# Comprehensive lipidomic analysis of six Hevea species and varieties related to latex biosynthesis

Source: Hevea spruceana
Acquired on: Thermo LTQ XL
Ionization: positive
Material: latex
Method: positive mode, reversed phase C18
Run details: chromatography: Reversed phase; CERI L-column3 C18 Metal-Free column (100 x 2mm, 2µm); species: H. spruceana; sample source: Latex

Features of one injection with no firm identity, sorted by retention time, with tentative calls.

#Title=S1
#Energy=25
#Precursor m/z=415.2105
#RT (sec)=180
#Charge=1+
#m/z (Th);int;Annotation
119.085;1.00;C9H11+
203.027;0.03;
252.138;0.02;
319.681;0.02;
410.771;0.02;
412.112;0.02;
415.211;0.31;C24H31O6+ (precursor)
Call: Tentative composition C24H31O6+. Estimated probability 0.71.
Candidates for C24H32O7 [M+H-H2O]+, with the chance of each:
47% Schizandrin, COc1cc2c(c(OC)c1OC)-c1c(cc(OC)c(OC)c1OC)CC(C)(O)C(C)C2
53% not listed

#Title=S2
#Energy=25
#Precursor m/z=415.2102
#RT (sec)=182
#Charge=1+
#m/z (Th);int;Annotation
115.879;0.05;
119.085;1.00;C9H11+
201.088;0.04;
262.069;0.04;
288.006;0.04;
363.328;0.04;
415.210;0.26;C24H31O6+ (precursor)
Call: Tentative composition C24H31O6+. A better scan would help confirm this. Estimated probability 0.81.
Candidates, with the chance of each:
27% Schizandrin, COc1cc2c(c(OC)c1OC)-c1c(cc(OC)c(OC)c1OC)CC(C)(O)C(C)C2 as [M+H-H2O]+
4% Dimethyldibenzylidene sorbitol, Cc1ccc(C2OC3COC(c4ccc(C)c(C)c4)OC3C(C(O)CO)O2)cc1C as [M+H]+
69% not listed

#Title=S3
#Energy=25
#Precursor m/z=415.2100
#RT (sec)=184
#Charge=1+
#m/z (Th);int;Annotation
119.085;1.00;C9H11+
163.825;0.05;
247.906;0.05;
279.265;0.05;
415.212;0.26;C24H31O6+ (precursor)
Call: Tentative composition C24H31O6+. A better scan would help confirm this. Estimated probability 0.79.
Candidates, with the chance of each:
34% Schizandrin, COc1cc2c(c(OC)c1OC)-c1c(cc(OC)c(OC)c1OC)CC(C)(O)C(C)C2 as [M+H-H2O]+
3% Dimethyldibenzylidene sorbitol, Cc1ccc(C2OC3COC(c4ccc(C)c(C)c4)OC3C(C(O)CO)O2)cc1C as [M+H]+
63% not listed

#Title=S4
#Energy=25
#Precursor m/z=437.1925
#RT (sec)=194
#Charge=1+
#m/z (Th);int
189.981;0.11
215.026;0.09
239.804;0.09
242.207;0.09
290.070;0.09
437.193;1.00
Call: Tentative composition C24H30NaO6+. Another ion of the same compound would help confirm this.

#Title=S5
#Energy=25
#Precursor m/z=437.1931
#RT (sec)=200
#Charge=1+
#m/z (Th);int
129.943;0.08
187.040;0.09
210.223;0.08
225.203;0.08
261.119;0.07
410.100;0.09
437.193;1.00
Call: Tentative composition C24H30NaO6+. Another ion of the same compound would help confirm this.

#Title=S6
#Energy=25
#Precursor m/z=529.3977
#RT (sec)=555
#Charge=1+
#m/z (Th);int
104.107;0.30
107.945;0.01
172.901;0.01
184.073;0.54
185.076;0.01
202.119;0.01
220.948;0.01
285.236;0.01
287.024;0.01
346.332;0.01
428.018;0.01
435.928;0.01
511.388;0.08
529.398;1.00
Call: Formula candidates: C25H58N2O7P+ (65% of fragment height). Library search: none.

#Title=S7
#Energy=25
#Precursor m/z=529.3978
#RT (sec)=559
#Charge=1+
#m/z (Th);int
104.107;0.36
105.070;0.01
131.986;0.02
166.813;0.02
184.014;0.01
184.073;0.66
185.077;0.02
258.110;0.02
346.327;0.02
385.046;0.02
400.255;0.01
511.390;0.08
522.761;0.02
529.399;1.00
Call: Formula candidates: C25H58N2O7P+ (49% of fragment height). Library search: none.

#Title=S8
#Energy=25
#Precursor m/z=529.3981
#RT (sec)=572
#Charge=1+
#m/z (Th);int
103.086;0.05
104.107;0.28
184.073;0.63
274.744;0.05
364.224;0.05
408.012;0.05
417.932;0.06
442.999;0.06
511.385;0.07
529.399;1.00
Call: Precursor loses H2O to 511.385. Formula candidates: C25H58N2O7P+ (53% of fragment height). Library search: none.

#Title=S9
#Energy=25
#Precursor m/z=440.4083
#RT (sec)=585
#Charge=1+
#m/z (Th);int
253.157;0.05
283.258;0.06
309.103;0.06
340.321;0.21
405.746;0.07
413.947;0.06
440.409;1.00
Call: Tentative composition C27H54NO3+. A better scan would help confirm this.

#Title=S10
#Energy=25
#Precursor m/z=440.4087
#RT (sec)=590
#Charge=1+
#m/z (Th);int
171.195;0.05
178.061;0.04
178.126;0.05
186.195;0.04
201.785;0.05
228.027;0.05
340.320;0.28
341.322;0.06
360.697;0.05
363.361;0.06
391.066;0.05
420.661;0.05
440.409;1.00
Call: Tentative composition C27H54NO3+. A better scan would help confirm this.

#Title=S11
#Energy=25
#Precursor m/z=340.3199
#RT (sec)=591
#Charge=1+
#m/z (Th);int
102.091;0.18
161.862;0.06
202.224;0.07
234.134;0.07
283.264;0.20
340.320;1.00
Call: Tentative composition C21H42NO2+. A better scan would help confirm this.

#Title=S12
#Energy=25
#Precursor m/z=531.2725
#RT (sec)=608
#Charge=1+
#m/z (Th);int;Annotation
113.104;0.09;
119.085;1.00;C9H11+
246.146;0.08;
272.794;0.09;
342.800;0.09;
531.273;0.29;C33H39O6+ (precursor)
Call: Tentative composition C33H39O6+. A better scan would help confirm this. Estimated probability 0.78.

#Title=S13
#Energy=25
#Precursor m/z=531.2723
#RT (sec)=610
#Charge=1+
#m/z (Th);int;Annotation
113.026;0.06;
119.085;1.00;C9H11+
133.064;0.14;C9H9O+
136.153;0.07;
283.343;0.07;
385.116;0.07;
463.865;0.07;
531.274;0.31;C33H39O6+ (precursor)
Call: Tentative composition C33H39O6+. A better scan would help confirm this. Estimated probability 0.78.

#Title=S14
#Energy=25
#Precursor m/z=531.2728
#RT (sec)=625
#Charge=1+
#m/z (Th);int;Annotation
119.085;1.00;C9H11+
141.055;0.08;C7H9O3+
168.810;0.08;
193.135;0.09;
283.313;0.08;
352.122;0.09;
355.786;0.08;
506.014;0.08;
524.283;0.07;
531.272;0.20;C33H39O6+ (precursor)
Call: Tentative composition C33H39O6+. A better scan would help confirm this. Estimated probability 0.69.

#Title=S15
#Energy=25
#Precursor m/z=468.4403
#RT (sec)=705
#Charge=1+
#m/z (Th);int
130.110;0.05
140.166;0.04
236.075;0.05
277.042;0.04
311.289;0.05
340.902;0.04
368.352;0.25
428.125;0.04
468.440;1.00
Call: Composition C29H58NO3+; not identified further.

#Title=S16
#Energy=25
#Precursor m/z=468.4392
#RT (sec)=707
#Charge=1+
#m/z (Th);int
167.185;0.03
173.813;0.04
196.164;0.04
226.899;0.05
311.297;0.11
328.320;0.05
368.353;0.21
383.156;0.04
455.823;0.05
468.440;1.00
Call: Composition C29H58NO3+; not identified further. A better scan would help confirm this.

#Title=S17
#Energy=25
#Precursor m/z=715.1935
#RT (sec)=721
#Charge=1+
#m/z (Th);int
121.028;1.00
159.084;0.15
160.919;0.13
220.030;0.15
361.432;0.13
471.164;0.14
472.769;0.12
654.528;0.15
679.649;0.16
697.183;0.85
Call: Formula candidates: C45H31O9+ (54% of fragment height). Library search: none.

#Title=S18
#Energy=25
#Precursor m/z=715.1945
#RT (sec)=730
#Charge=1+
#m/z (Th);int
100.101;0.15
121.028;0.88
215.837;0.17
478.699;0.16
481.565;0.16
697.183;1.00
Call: Precursor loses H2O to 697.183. Formula candidates: C45H31O9+ (55% of fragment height). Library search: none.

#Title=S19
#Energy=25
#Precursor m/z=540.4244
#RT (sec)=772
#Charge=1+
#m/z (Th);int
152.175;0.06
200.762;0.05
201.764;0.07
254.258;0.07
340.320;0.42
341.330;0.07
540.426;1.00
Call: Tentative composition C31H58NO6+. A better scan would help confirm this.

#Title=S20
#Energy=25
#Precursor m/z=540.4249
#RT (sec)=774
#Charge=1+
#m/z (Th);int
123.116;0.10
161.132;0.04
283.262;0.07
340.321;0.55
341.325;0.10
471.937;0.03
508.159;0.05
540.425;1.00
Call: Tentative composition C31H58NO6+. A better scan would help confirm this.

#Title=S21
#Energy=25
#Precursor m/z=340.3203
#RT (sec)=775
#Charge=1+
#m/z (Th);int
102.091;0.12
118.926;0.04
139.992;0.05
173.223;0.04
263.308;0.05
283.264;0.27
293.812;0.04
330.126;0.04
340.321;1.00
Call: Composition C21H42NO2+; not identified further. A better scan would help confirm this.

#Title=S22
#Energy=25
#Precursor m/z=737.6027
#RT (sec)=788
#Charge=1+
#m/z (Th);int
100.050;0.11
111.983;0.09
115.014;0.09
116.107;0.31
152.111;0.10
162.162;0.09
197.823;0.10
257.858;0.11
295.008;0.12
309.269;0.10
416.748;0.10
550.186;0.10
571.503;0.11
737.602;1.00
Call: No confident formula. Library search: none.

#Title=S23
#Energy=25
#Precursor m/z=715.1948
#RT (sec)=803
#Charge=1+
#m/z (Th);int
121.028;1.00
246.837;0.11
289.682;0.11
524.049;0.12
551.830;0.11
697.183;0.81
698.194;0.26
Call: Precursor loses H2O to 697.183. Formula candidates: C31H37F2N2O13S+ (74% of fragment height); C33H35N2O16+ (64% of fragment height). Top candidate: [M+H]+ of C31H36F2N2O13S. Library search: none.

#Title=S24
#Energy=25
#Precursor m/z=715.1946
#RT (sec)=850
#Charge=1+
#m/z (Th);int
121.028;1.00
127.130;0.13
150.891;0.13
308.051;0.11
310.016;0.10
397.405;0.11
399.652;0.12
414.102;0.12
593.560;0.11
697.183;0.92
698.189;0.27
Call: Precursor loses H2O to 697.183. Formula candidates: C28H40KN2O17+ (67% of fragment height). Top candidate: [M+K]+ of C28H40N2O17. If C28H40KN2O17+: fragments: 697.183 C28H38KN2O16+, 414.102 C17H20NO11+, 310.016 C7H13KNO10+, 308.051 C12H15KNO6+, 121.028 C7H5O2+. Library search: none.

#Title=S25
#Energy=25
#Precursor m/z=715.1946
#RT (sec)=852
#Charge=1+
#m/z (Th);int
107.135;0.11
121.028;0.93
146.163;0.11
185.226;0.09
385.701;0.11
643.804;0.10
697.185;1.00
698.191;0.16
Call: Formula candidates: C33H35N2O16+ (67% of fragment height). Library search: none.

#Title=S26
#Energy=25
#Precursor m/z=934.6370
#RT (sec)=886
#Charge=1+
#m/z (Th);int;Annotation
415.174;0.84;C23H27O7+
471.236;0.62;C27H35O7+
527.299;1.00;C31H43O7+
563.223;0.24;
581.235;0.44;C32H37O10+
581.419;0.12;C37H57O5+
583.365;0.19;
619.289;0.28;
637.296;0.52;C36H45O10+
639.419;0.14;
675.352;0.24;
693.359;0.56;C40H53O10+
731.410;0.46;
749.420;0.41;C44H61O10+
Call: [M+NH4]+ of C56H84O10; best candidate, uncertain: CC(C)(C)c1cc(CCC(=O)OCC(CO)(COC(=O)CCc2cc(C(C)(C)C)c(O)c(C(C)(C)C)c2)COC(=O)CCc2cc(C(C)(C)C)c(O)c(C(C)(C)C)c2)cc(C(C)(C)C)c1O. Estimated probability 0.65.
Candidates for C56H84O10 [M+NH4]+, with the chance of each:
65% CC(C)(C)c1cc(CCC(=O)OCC(CO)(COC(=O)CCc2cc(C(C)(C)C)c(O)c(C(C)(C)C)c2)COC(=O)CCc2cc(C(C)(C)C)c(O)c(C(C)(C)C)c2)cc(C(C)(C)C)c1O
35% not listed

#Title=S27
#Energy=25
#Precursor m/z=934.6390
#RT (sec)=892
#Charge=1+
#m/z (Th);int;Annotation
415.173;0.64;C23H27O7+
471.235;0.61;C27H35O7+
527.297;1.00;C31H43O7+
563.225;0.29;
581.236;0.36;C32H37O10+
583.366;0.16;
619.291;0.26;
637.298;0.43;C36H45O10+
639.425;0.15;C42H57NO4+•
675.350;0.33;
693.365;0.48;
731.407;0.34;
749.424;0.35;C44H61O10+
795.712;0.10;
Call: [M+NH4]+ of C56H84O10; best candidate, uncertain: CC(C)(C)c1cc(CCC(=O)OCC(CO)(COC(=O)CCc2cc(C(C)(C)C)c(O)c(C(C)(C)C)c2)COC(=O)CCc2cc(C(C)(C)C)c(O)c(C(C)(C)C)c2)cc(C(C)(C)C)c1O. Estimated probability 0.66.
Candidates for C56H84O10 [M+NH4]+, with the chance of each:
66% CC(C)(C)c1cc(CCC(=O)OCC(CO)(COC(=O)CCc2cc(C(C)(C)C)c(O)c(C(C)(C)C)c2)COC(=O)CCc2cc(C(C)(C)C)c(O)c(C(C)(C)C)c2)cc(C(C)(C)C)c1O
34% not listed

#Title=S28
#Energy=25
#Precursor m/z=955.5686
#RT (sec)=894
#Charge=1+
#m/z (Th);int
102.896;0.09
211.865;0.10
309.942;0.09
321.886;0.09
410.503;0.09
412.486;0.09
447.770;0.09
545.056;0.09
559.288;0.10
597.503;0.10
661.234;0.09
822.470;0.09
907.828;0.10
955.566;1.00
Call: Tentative composition C56H84KO10+. Another ion of the same compound would help confirm this.

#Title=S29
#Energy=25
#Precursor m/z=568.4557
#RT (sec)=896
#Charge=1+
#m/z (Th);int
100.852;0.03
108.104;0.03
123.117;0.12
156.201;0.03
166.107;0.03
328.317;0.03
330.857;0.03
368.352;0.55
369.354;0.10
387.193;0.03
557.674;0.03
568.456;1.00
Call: No confident formula. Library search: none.
